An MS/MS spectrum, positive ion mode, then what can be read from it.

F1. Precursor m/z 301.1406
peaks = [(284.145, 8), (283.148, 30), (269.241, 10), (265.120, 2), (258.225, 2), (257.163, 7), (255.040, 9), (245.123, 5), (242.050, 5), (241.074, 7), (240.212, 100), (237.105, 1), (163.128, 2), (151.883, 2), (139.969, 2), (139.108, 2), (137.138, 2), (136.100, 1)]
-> The ion is C16H22NaO4+. Another ion of the same compound would help confirm this. Some main peaks are unassigned, so the spectrum may be mixed. RT 150 s.

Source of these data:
Organism: Homo sapiens
Acquired on: LTQ Velos ETD
Clinical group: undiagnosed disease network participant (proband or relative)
Material: blood plasma
Method: LC-MS/MS lipidomics, positive mode
Study: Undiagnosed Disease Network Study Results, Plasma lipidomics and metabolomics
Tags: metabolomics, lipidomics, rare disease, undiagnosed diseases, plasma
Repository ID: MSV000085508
